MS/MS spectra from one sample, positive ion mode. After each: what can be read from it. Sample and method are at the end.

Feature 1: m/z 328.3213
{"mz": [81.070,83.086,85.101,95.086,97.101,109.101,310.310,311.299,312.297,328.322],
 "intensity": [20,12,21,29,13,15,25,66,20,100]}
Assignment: Composition C20H42NO2+; not identified further. Likely class: Organonitrogen compounds. Elutes at 7.5 min.
Annotated peaks: 81.070 = C6H9+; 83.086 = C6H11+; 85.101 = C6H13+; 95.086 = C7H11+; 97.101 = C7H13+; 109.101 = C8H13+; 310.310 = C20H40NO+ (loss of H2O); 328.322 = C20H42NO2+ (precursor)

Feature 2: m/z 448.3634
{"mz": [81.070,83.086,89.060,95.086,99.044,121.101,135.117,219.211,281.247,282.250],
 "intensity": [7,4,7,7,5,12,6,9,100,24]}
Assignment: Small ions: 95.086 C7H11+, 89.060 C4H9O2+, 81.070 C6H9+. Formula candidates: C24H50NO6+ (73% of fragment height). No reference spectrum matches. Elutes at 7.3 min.

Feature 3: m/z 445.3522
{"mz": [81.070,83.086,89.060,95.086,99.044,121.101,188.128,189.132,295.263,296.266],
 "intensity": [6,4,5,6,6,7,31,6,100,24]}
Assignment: Small ions: 95.086 C7H11+, 89.060 C4H9O2+, 81.070 C6H9+. Formula: undetermined. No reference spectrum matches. Elutes at 7.5 min.

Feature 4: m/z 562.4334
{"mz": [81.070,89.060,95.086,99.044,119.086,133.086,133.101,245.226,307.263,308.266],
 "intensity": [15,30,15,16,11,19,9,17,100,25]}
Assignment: [M+NH4]+ of C30H56O8; a weak lead is CCCCCC=CCC=CCCCCCCCC(=O)OCCOCCOCCOCCOCCOCCO or something close to it. Likely class: Fatty Acyls. Elutes at 7.5 min.
Annotated peaks: 81.070 = C6H9+; 95.086 = C7H11+; 99.044 = C5H7O2+; 119.086 = C9H11+; 133.101 = C10H13+; 245.226 = C18H29+; 307.263 = C20H35O2+
Chance of each structure for C30H56O8 [M+NH4]+: CCCCCC=CCC=CCCCCCCCC(=O)OCCOCCOCCOCCOCCOCCO (60%); other (40%)

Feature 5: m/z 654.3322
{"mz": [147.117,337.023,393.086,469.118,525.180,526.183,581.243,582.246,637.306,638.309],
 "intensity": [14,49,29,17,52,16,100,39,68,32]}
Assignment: Tentatively CC(C)(C)c1ccc(OP2(=O)OCC3(CO2)COP(=O)(Oc2ccc(C(C)(C)C)cc2C(C)(C)C)OC3)c(C(C)(C)C)c1 (C33H50O8P2, [M+NH4]+). Elutes at 7.6 min.
Annotated peaks: 147.117 = C11H15+; 337.023 = C11H15O8P2+; 393.086 = C15H23O8P2+; 469.118 = C21H27O8P2+ (loss of C12H27N); 525.180 = C25H35O8P2+ (loss of C8H19N); 581.243 = C29H43O8P2+ (loss of C4H11N); 637.306 = C33H51O8P2+ (loss of NH3)
Chance of each structure for C33H50O8P2 [M+NH4]+: CC(C)(C)c1ccc(OP2(=O)OCC3(CO2)COP(=O)(Oc2ccc(C(C)(C)C)cc2C(C)(C)C)OC3)c(C(C)(C)C)c1 (64%); other (36%)

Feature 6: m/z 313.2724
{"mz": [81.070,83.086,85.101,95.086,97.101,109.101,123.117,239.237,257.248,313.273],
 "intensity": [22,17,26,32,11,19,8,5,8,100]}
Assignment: Tentatively the lipid MG 16:0 (C19H38O4, [M+H-H2O]+). Elutes at 7.3 min.
Annotated peaks: 81.070 = C6H9+; 83.086 = C6H11+; 85.101 = C6H13+; 95.086 = C7H11+; 97.101 = C7H13+; 109.101 = C8H13+; 239.237 = C16H31O+ (loss of C3H6O2); 257.248 = C16H33O2+ (loss of C3H4O); 313.273 = C19H37O3+ (precursor)

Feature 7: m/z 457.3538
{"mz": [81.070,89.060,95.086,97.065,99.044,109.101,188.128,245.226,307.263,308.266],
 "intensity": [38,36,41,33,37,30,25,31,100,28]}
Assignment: Small ions: 109.101 C8H13+, 95.086 C7H11+, 89.060 C4H9O2+, 81.070 C6H9+. Formula candidates: C26H49O6+ (90% of fragment height). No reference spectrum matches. Elutes at 7.5 min.

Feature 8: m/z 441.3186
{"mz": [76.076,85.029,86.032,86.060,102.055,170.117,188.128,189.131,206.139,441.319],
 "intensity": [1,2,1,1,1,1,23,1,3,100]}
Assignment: Small ions: 86.060 C4H8NO+, 85.029 C4H5O2+, 76.076 C3H10NO+. Formula: undetermined. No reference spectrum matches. Elutes at 7.3 min.

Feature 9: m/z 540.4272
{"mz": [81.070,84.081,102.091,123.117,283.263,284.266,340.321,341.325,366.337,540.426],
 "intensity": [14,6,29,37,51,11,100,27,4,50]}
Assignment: C31H58NO6+; most likely C31H57NO6 as [M+H]+. No structure assigned. Likely class: Fatty Acyls. Elutes at 7.4 min.
Annotated peaks: 81.070 = C6H9+; 84.081 = C5H10N+; 102.091 = C5H12NO+; 283.263 = C18H35O2+; 340.321 = C21H42NO2+; 366.337 = C23H44NO2+ (loss of C8H14O4); 540.426 = C31H58NO6+ (precursor)
Chance of each structure for C31H57NO6 [M+H]+: CCCCCCCCCCCCCCCC(=O)OCCN1C(C)(C)CC(OC(=O)CCC(=O)O)CC1(C)C (in silico) (23%); other (77%)

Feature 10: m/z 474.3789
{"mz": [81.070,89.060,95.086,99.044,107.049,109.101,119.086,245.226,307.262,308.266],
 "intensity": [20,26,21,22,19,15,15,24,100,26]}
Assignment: C26H52NO6+; most likely C26H48O6 as [M+NH4]+. No structure assigned. A better scan would help confirm this. Elutes at 7.5 min.
Annotated peaks: 81.070 = C6H9+; 95.086 = C7H11+; 99.044 = C5H7O2+; 107.049 = C7H7O+; 109.101 = C8H13+; 119.086 = C9H11+; 245.226 = C18H29+

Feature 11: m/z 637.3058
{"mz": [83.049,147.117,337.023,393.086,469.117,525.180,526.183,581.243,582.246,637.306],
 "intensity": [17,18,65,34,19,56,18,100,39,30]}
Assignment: Ion formula probably C33H51O8P2+. Elutes at 7.6 min.
Annotated peaks: 83.049 = C5H7O+; 147.117 = C11H15+; 337.023 = C11H15O8P2+; 393.086 = C15H23O8P2+; 469.117 = C21H27O8P2+ (loss of C12H24); 525.180 = C25H35O8P2+ (loss of C8H16); 581.243 = C29H43O8P2+ (loss of C4H8); 637.306 = C33H51O8P2+ (precursor)
Chance of each structure for C33H50O8P2 [M+H]+: CC(C)(C)c1ccc(OP2(=O)OCC3(CO2)COP(=O)(Oc2ccc(C(C)(C)C)cc2C(C)(C)C)OC3)c(C(C)(C)C)c1 (47%); other (53%)

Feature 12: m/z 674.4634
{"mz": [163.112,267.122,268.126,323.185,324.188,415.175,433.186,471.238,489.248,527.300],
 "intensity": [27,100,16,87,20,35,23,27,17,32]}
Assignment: [M+NH4]+ of C39H60O8, probably CC(C)(C)c1cc(CCC(=O)OCC(CO)(CO)COC(=O)CCc2cc(C(C)(C)C)c(O)c(C(C)(C)C)c2)cc(C(C)(C)C)c1O. Elutes at 7.4 min.
Annotated peaks: 163.112 = C11H15O+; 267.122 = C14H19O5+; 323.185 = C18H27O5+; 433.186 = C23H29O8+; 489.248 = C27H37O8+ (loss of C12H27N)
Chance of each structure for C39H60O8 [M+NH4]+: CC(C)(C)c1cc(CCC(=O)OCC(CO)(CO)COC(=O)CCc2cc(C(C)(C)C)c(O)c(C(C)(C)C)c2)cc(C(C)(C)C)c1O (76%); other (24%)

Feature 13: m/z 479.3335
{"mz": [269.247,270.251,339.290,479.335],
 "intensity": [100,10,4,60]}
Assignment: C26H48NaO6+; most likely C26H48O6 as [M+Na]+. No structure assigned. Likely class: Fatty Acyls. This ion alone may not settle the call. Elutes at 7.4 min.
Annotated peaks: 269.247 = C17H33O2+; 339.290 = C21H39O3+ (loss of C5H9NaO3); 479.335 = C26H48NaO6+ (precursor)

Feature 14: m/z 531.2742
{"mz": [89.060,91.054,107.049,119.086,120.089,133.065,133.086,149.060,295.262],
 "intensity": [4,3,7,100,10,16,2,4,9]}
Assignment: Small ions: 119.086 C9H11+. Formula candidates: C25H43N2O8S+ (98% of fragment height). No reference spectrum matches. Elutes at 7.5 min.

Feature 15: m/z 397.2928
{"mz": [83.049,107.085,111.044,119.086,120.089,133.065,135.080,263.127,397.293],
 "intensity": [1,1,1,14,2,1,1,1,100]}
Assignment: Small ions: 119.086 C9H11+, 107.085 C8H11+. Formula candidates: C23H41O5+ (80% of fragment height). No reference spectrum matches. Elutes at 7.4 min.

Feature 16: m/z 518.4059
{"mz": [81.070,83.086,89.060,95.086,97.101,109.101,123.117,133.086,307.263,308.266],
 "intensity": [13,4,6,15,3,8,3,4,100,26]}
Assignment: C28H56NO7+; most likely C28H52O7 as [M+NH4]+. No structure assigned. Much of the strong signal is not assigned to this ion. Elutes at 7.4 min.

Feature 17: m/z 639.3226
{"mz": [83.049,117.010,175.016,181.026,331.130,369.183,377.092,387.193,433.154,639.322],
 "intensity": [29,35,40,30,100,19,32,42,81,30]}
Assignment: Small ions: 83.049 C5H7O+. Formula: undetermined. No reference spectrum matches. Elutes at 7.4 min.

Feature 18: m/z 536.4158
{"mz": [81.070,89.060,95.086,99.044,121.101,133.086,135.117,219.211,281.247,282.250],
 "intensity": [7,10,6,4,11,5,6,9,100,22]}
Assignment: C28H58NO8+; most likely C28H54O8 as [M+NH4]+. No structure assigned. Elutes at 7.2 min.
Annotated peaks: 81.070 = C6H9+; 95.086 = C7H11+; 99.044 = C5H7O2+; 219.211 = C16H27+; 281.247 = C18H33O2+
Chance of each structure for C28H54O8 [M+NH4]+: CCCCCCC=CCCCCCCCC(=O)OCCOCCOCCOCCOCCOCCO (in silico) (20%); other (80%)

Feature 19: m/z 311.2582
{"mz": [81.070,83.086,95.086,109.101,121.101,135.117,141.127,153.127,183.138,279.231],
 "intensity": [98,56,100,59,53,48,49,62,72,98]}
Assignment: Probably FA 18:2;O methyl ester, C19H34O3, as [M+H]+. Elutes at 7.3 min.
Annotated peaks: 81.070 = C6H9+; 83.086 = C6H11+; 95.086 = C7H11+; 109.101 = C8H13+; 141.127 = C9H17O+ (loss of C10H18O2); 153.127 = C10H17O+ (loss of C9H18O2); 183.138 = C11H19O2+ (loss of C8H16O); 279.231 = C18H31O2+ (loss of CH4O)

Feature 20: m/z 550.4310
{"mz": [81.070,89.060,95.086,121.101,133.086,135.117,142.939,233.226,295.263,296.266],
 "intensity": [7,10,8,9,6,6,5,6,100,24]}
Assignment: Small ions: 95.086 C7H11+, 89.060 C4H9O2+, 81.070 C6H9+. Formula candidates: C29H60NO8+ (87% of fragment height). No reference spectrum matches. Elutes at 7.5 min.

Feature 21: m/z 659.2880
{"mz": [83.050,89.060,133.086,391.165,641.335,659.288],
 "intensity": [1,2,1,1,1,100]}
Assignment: Tentatively CC(C)(C)c1ccc(OP2(=O)OCC3(CO2)COP(=O)(Oc2ccc(C(C)(C)C)cc2C(C)(C)C)OC3)c(C(C)(C)C)c1 (C33H50O8P2, [M+Na]+). This ion alone may not settle the call. Elutes at 7.5 min.
Annotated peaks: 83.050 = C5H7O+; 659.288 = C33H50NaO8P2+ (precursor)

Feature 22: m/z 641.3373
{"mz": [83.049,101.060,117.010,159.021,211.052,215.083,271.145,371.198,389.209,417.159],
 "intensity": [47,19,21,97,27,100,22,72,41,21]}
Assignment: C33H55O8P2+; most likely C33H54O8P2 as [M+H]+. No structure assigned. Likely class: Benzene and substituted derivatives. Elutes at 7.2 min.
Annotated peaks: 83.049 = C5H7O+; 101.060 = C5H9O2+; 159.021 = C6H8O3P+; 211.052 = C10H12O3P+; 215.083 = C10H16O3P+; 271.145 = C14H24O3P+; 371.198 = C19H32O5P+; 417.159 = C19H31O6P2+
Chance of each structure for C33H54O8P2 [M+H]+: CC(C)(C)c1ccc(OP(O)OCC(CO)(CO)COP(O)Oc2ccc(C(C)(C)C)cc2C(C)(C)C)c(C(C)(C)C)c1 (49%); CC(C)(C)c1cccc(C(C)(C)C)c1OP(O)OCC(CO)(CO)COP(O)Oc1c(C(C)(C)C)cccc1C(C)(C)C (16%); other (35%)

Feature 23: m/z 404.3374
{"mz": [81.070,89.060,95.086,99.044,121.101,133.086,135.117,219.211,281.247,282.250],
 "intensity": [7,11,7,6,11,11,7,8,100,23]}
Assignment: Ion formula probably C22H46NO5+. This ion alone may not settle the call. Much of the strong signal is not assigned to this ion. Elutes at 7.3 min.

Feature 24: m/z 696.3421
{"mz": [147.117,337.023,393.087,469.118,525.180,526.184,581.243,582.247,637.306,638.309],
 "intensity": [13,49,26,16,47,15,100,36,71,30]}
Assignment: Small ions: 147.117 C11H15+. Formula: undetermined. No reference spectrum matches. Elutes at 7.5 min.

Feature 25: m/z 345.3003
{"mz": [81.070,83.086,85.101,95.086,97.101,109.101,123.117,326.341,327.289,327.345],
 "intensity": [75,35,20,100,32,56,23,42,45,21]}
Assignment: C20H41O4+; most likely C20H40O4 as [M+H]+. No structure assigned. Likely class: Glycerolipids. Elutes at 7.4 min.
Annotated peaks: 81.070 = C6H9+; 83.086 = C6H11+; 85.101 = C6H13+; 95.086 = C7H11+; 97.101 = C7H13+; 109.101 = C8H13+; 327.289 = C20H39O3+ (loss of H2O)

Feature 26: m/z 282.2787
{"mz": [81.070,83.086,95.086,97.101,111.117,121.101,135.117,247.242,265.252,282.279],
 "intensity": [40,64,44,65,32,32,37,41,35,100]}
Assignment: Tentatively the lipid FA 18:1 amide (C18H35NO, [M+H]+). Elutes at 7.3 min.
Annotated peaks: 81.070 = C6H9+; 83.086 = C6H11+ (loss of C12H25NO); 95.086 = C7H11+ (loss of C11H25NO); 97.101 = C7H13+ (loss of C11H23NO); 111.117 = C8H15+ (loss of C10H21NO); 247.242 = C18H31+ (loss of H2O + NH3); 265.252 = C18H33O+ (loss of NH3); 282.279 = C18H36NO+ (precursor)

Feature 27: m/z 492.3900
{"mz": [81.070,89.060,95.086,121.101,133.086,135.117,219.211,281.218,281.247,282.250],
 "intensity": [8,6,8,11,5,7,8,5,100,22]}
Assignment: Ion formula probably C26H54NO7+. This ion alone may not settle the call. Much of the strong signal is not assigned to this ion. Elutes at 7.3 min.

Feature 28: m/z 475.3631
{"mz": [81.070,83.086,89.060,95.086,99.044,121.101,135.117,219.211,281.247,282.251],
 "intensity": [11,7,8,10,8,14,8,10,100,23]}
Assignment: Formula candidates: C26H51O7+ (92% of fragment height). The first would be C26H50O7 as [M+H]+. If C26H51O7+: main product ions: 281.247 C18H33O2+, 219.211 C16H27+, 99.044 C5H7O2+, 95.086 C7H11+, 83.086 C6H11+, 81.070 C6H9+. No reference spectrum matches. Elutes at 7.3 min.

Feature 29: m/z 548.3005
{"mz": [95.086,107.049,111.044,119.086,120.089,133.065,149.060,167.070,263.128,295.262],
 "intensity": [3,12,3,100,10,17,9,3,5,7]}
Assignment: Formula candidates: C25H46N3O8S+ (97% of fragment height). If C25H46N3O8S+: fragments: 295.262 C19H35O2+, 263.128 C15H19O4+, 149.060 C9H9O2+, 133.065 C9H9O+, 119.086 C9H11+, 107.049 C7H7O+. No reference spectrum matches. Elutes at 7.6 min.

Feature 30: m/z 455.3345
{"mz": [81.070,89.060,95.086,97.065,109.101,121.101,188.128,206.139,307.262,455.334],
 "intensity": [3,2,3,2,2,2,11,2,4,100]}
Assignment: C24H48NaO6+; most likely C24H48O6 as [M+Na]+. No structure assigned. This ion alone may not settle the call. Elutes at 7.6 min.
Annotated peaks: 81.070 = C6H9+; 95.086 = C7H11+; 97.065 = C6H9O+; 109.101 = C8H13+; 307.262 = C18H36NaO2+ (loss of C6H12O4); 455.334 = C24H48NaO6+ (precursor)

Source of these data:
Organisms in the study include: Homo sapiens, Propionibacterium acnes
Acquired on: Q Exactive
Study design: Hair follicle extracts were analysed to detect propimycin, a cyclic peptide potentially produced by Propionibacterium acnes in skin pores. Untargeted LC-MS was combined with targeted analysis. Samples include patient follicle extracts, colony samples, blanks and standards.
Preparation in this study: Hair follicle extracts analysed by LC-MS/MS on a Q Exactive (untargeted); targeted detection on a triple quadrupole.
Title: hair follicles propimycin detection
